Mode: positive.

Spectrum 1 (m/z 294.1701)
94.0619   37
95.0708   22
104.0619   8
105.0646   16
106.0650   15 "C7H8N+ (C9H16O4 lost)"
107.0733   9
108.0808   26 "C7H10N+ (C9H14O4 lost)"
109.0864   12
110.0720   8
115.0436   7
119.0690   8 "C5H11O3+ (C11H13NO lost)"
120.0788   9 "C8H10N+ (C8H14O4 lost)"
122.0569   10
123.0653   47 "C4H11O4+ (C12H13N lost)"
124.0738   28 "C7H10NO+ (C9H14O3 lost)"
130.0684   8
131.0719   9
134.0605   128 "C8H8NO+ (C8H16O3 lost)"
135.0609   13
137.0882   43
138.0633   39
139.0621   7
140.1086   6
147.0666   16
150.0857   18
152.0741   61
153.0756   20
208.0926   15
263.0723   7
275.1010   18
276.1457   12
277.1468   8
278.1151   10
279.1093   9
292.1468   11
294.1687   1000 "C16H24NO4+ precursor"
-> Best ion formula, uncertain: C16H24NO4+. Retention 460 s.

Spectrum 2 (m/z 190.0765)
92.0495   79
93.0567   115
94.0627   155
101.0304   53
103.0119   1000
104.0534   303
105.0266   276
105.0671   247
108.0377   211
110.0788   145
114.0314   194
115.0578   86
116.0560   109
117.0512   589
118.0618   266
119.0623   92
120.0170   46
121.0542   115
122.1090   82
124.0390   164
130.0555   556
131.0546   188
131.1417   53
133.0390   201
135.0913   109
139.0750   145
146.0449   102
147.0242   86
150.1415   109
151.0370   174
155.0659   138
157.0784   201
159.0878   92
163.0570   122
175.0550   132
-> Precursor loses C2H4O2 to 130.0555. Retention 489 s.

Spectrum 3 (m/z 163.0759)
93.0549   66
94.0250   74
94.0633   86
102.0664   58
102.9648   41
103.0536   1000 "C8H7+ (C2H4O2 lost)"
105.0701   600 "C8H9+ (C2H2O2 lost)"
108.0416   56
109.0082   79
118.0633   60
121.0737   142
123.0651   61
131.0658   61
136.0228   183
-> Ion C10H11O2+, likely [M+H]+ of C10H10O2; structure open. Retention 490 s.

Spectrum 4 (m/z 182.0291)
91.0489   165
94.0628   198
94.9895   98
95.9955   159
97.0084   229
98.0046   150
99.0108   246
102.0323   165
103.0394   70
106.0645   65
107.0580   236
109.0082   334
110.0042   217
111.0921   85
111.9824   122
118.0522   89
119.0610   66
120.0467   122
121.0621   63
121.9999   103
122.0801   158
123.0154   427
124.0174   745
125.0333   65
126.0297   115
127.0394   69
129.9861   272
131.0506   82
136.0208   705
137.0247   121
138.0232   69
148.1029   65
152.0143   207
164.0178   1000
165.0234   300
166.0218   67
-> Precursor loses H2O to 164.0178. Retention 511 s.

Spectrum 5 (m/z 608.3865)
133.0833   141
265.1035   87 "C14H17O5+"
309.1876   97 "C14H29O7+ (*CCOCCOCCOCCOCCOCCOCCO)"
353.2166   108
397.2527   42
503.3052   42 "C22H47O12+ (*OCCOCCOCCOCCOCCOCCOCCOCCOCCOCCOCCO)"
591.3592   1000 "C26H55O14+ (NH3 lost)"
592.3643   338
593.3652   63
608.3876   528 "C26H58NO14+ precursor"
-> [M+NH4]+ of C26H54O14, probably HO-PEG13-OH, OCCOCCOCCOCCOCCOCCOCCOCCOCCOCCOCCOCCOCCO. Retention 513 s.
Possible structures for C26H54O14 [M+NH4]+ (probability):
  0.72 HO-PEG13-OH, OCCOCCOCCOCCOCCOCCOCCOCCOCCOCCOCCOCCOCCO
  0.28 something else

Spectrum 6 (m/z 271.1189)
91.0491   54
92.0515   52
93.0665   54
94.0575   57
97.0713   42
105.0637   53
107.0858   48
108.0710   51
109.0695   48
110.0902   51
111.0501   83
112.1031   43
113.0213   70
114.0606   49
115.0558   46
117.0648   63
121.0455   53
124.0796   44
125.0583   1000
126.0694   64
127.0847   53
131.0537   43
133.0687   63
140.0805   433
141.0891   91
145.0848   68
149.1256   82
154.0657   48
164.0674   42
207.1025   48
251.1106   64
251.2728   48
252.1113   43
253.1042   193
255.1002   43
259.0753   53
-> Candidate ion formulas, none certain: C14H15N4O2+ (58% of fragment height). Precursor loses C6H10O4 to 125.0583. Fragments with one fitting formula: 105.0637 C3H9N2O2+. Retention 516 s.

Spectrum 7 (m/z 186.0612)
97.0077   71
99.0227   135
112.0209   143 "C5H6NS+ (C3H6O2 lost)"
113.0271   110
126.0359   1000 "C6H8NS+ (C2H4O2 lost)"
127.0392   105
-> Ion C8H12NO2S+, likely [M+H]+ of C8H11NO2S; structure open. Retention 526 s.
Possible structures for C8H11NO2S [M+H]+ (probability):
  0.49 CC(=O)OCCc1scnc1C
  0.51 something else

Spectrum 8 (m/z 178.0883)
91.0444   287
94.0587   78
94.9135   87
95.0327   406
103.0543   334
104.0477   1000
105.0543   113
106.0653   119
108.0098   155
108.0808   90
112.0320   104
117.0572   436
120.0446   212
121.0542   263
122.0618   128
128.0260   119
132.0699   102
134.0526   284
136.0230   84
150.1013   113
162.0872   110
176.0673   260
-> Fragments with one fitting formula: 103.0543 C8H7+. Retention 537 s.

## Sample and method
Organism or sample type: Bacillus tequilensis
Acquired on: micrOTOF-Q II
Preparation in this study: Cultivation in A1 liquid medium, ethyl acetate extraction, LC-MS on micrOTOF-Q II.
Sample metadata: strain: BRB-191; medium: A1 liquid medium; extract: ethyl acetate; material: bacterial culture extract; method: micrOTOF-Q II
Dataset: Marine Bacteria from Sao / Brazil
Repository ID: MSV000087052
